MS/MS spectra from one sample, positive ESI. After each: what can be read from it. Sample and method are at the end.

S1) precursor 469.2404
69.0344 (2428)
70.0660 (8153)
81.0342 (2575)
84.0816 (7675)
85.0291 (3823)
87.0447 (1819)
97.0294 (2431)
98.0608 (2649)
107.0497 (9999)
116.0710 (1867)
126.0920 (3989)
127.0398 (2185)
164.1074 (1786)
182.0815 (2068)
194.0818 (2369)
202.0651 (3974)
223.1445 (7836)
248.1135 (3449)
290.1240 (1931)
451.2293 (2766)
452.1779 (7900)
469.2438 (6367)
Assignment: By mass alone: 127.0398 C6H7O3+, 126.0920 C7H12NO+, 116.0710 C5H10NO2+, 107.0497 C7H7O+, 98.0608 C5H8NO+, 97.0294 C5H5O2+, 87.0447 C4H7O2+, 85.0291 C4H5O2+, 84.0816 C5H10N+, 81.0342 C5H5O+, 70.0660 C4H8N+. Commonly read as 84.0816 (lysine or pipecolate immonium), 70.0660 (proline immonium), though other structures fit. tR 1.0 min.

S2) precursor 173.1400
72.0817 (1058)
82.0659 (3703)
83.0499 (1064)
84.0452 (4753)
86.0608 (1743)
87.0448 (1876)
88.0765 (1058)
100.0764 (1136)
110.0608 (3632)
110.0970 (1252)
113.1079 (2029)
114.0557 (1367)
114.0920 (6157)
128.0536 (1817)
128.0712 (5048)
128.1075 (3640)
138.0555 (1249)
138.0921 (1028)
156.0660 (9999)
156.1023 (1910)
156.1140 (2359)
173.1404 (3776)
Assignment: Best ion formula, uncertain: C7H17N4O+. tR 1.0 min.

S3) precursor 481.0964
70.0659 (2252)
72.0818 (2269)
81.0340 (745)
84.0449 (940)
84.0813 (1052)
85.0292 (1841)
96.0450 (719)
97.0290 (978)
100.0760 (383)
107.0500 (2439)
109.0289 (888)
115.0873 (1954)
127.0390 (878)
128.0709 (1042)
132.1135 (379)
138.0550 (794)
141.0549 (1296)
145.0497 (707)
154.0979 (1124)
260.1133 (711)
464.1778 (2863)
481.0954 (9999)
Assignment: By mass alone: 154.0979 C7H12N3O+, 132.1135 C5H14N3O+, 128.0709 C6H10NO2+, 115.0873 C5H11N2O+, 109.0289 C6H5O2+, 107.0500 C7H7O+, 100.0760 C5H10NO+, 97.0290 C5H5O2+, 96.0450 C5H6NO+, 85.0292 C4H5O2+, 84.0813 C5H10N+, 84.0449 C4H6NO+, 81.0340 C5H5O+, 70.0659 C4H8N+. Commonly read as 84.0813 (lysine or pipecolate immonium), 84.0449 (glutamate or glutamine fragment), 70.0659 (proline immonium), though other structures fit. tR 1.0 min.

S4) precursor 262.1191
72.0816 (1332) C4H10N+ (loss of C9H6N2O3)
84.0816 (1083) C5H10N+ (loss of C8H6N2O3)
85.0290 (608) C4H5O2+ (loss of C9H11N3O)
95.0610 (413) C5H7N2+ (loss of C8H9NO3)
97.0292 (1454) C5H5O2+ (loss of C8H11N3O)
101.0239 (435) C4H5O3+ (loss of C9H11N3)
107.0498 (8832) C7H7O+ (loss of C6H9N3O2)
108.0531 (975)
110.0719 (6943) C5H8N3+ (loss of C8H8O3)
111.0751 (500)
118.0869 (604) C5H12NO2+ (loss of C8H4N2O)
127.0394 (471) C6H7O3+ (loss of C7H9N3)
130.0865 (404) C6H12NO2+ (loss of C7H4N2O)
156.0772 (9999) C6H10N3O2+ (loss of C7H6O)
157.0813 (543)
198.1129 (657)
216.1241 (2036)
244.1186 (1531)
Assignment: [M+H]+ of C13H15N3O3; best candidate, uncertain: O=C(O)C(Cc1cnc[nH]1)NCc1ccc(O)cc1. tR 1.0 min.
Ranked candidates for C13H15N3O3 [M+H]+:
  O=C(O)C(Cc1cnc[nH]1)NCc1ccc(O)cc1, p=0.57
  O=C(O)C(Cc1cnc[nH]1)NCc1ccccc1O, p=0.09
  other, p=0.34

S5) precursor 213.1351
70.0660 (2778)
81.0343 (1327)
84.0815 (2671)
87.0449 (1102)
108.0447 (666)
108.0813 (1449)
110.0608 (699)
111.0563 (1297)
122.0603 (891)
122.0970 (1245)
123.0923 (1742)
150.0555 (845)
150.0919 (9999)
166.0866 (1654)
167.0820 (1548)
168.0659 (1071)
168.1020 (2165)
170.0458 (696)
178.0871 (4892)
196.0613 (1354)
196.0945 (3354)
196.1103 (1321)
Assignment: Best ion formula, uncertain: C9H17N4O2+. tR 1.0 min.

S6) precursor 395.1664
69.0343 (1764) C4H5O+
81.0343 (3486) C5H5O+
84.0452 (1869) C4H6NO+
86.0608 (1412) C4H8NO+
97.0291 (3393) C5H5O2+
98.0607 (3181) C5H8NO+
104.0713 (3308) C4H10NO2+
130.0502 (1839) C5H8NO3+
142.0503 (5429) C6H8NO3+
154.0869 (1869) C8H12NO2+
170.0818 (4309) C8H12NO3+
172.0974 (2419) C8H14NO3+
194.0820 (1600) C10H12NO3+
198.0766 (3818) C9H12NO4+ (loss of C6H15NO6)
208.0611 (4831) C10H10NO4+ (loss of C5H17NO6)
216.0872 (6274) C9H14NO5+ (loss of C6H13NO5)
238.0710 (1893)
311.1247 (5414) C14H19N2O6+ (loss of CH8O4)
359.1458 (9120)
360.1503 (1754)
377.1566 (6498) C15H25N2O9+ (loss of H2O)
395.1669 (9999) C15H27N2O10+ (precursor)
Assignment: C15H27N2O10+; most likely C15H26N2O10 as [M+H]+. No structure assigned. tR 1.0 min.

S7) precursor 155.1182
68.0505 (304) C4H6N+ (loss of C4H9NO)
69.0708 (341) C5H9+ (loss of C3H6N2O)
70.0660 (781) C4H8N+ (loss of C4H7NO)
72.0816 (570) C4H10N+ (loss of C4H5NO)
82.0659 (1193) C5H8N+ (loss of C3H7NO)
83.0610 (298) C4H7N2+ (loss of C4H8O)
84.0452 (1503) C4H6NO+ (loss of C4H9N)
86.0608 (969) C4H8NO+ (loss of C4H7N)
95.0612 (503) C5H7N2+ (loss of C3H8O)
96.0452 (1470) C5H6NO+ (loss of C3H9N)
96.0815 (342) C6H10N+ (loss of C2H5NO)
110.0609 (997) C6H8NO+ (loss of C2H7N)
110.0719 (5175)
110.0970 (756) C7H12N+ (loss of CH3NO)
126.0559 (291)
127.0590 (942)
128.0712 (581)
137.1075 (430) C8H13N2+ (loss of H2O)
138.0554 (1587)
138.0919 (2389) C8H12NO+ (loss of NH3)
139.0957 (322)
155.1186 (9999) C8H15N2O+ (precursor)
Assignment: Ion formula C8H15N2O+; adduct and structure open. tR 1.0 min.

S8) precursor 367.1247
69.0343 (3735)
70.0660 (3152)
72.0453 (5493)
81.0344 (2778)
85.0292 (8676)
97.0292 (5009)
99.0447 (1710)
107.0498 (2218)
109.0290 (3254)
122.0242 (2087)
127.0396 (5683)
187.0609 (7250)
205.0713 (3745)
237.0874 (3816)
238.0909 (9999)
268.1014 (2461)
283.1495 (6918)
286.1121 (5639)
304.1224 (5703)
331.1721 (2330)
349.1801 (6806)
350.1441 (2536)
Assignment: Losses from the precursor: C6H10O5 to 205.0713, C6H12O6 to 187.0609. By mass alone: 127.0396 C6H7O3+, 109.0290 C6H5O2+, 107.0498 C7H7O+, 99.0447 C5H7O2+, 97.0292 C5H5O2+, 85.0292 C4H5O2+, 81.0344 C5H5O+, 72.0453 C3H6NO+, 69.0343 C4H5O+. tR 1.0 min.

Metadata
Organism or sample type: Cyrtopodium glutiniferum
Instrument: Q Exactive Plus
Preparation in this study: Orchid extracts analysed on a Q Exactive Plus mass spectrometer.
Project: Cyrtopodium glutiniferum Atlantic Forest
